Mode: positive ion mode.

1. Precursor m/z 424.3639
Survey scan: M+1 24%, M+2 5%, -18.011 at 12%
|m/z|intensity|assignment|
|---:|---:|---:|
|57.071|115|C4H9+|
|71.086|119|C5H11+|
|89.060|999||
|90.977|474||
|97.008|246||
|105.070|99|C8H9+|
|107.071|111|C4H11O3+|
|133.086|874||
|149.118|114|C7H17O3+|
|151.096|79|C6H15O4+|
|164.921|135||
|177.113|161||
|195.123|127|C8H19O5+|
|220.935|276||
|239.149|543|C10H23O6+ loss of C12H27N|
|288.922|138||
|306.852|347||
|351.754|66||
Which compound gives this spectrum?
Tentatively Laureth-5, CCCCCCCCCCCCOCCOCCOCCOCCOCCO or a related isomer (C22H46O6, [M+NH4]+). Likely class: Organooxygen compounds. (p = 0.59). RT = 3.5 min Collision energy 27.5.
Candidates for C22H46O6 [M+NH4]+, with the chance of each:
Laureth-5, CCCCCCCCCCCCOCCOCCOCCOCCOCCO, p=59%
CCCCCCCCCCC(C)OCCOCCOCCOCCOCCO, p=11%
something else, p=30%

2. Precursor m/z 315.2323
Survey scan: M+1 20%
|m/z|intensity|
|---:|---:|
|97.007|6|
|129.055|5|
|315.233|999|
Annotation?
Composition C21H31O2+; not identified further. A better scan would help confirm this. RT = 3.5 min Collision energy 27.5.

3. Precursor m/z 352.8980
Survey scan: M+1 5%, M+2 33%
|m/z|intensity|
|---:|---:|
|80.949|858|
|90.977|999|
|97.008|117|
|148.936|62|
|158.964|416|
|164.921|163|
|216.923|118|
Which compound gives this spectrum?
Reads as inorganic or metal-containing ion. (p = 0.80). RT = 3.5 min Collision energy 27.5.

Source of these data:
Source: Homo sapiens
Instrument: Thermo Q Exactive Orbitrap
Extract: hexane phase
Method: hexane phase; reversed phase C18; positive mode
Material: Adipocyte spheroids
Treatment: adipogenic differentiation cocktail
Strain: TERT-hWA
Time: day 0
Dataset: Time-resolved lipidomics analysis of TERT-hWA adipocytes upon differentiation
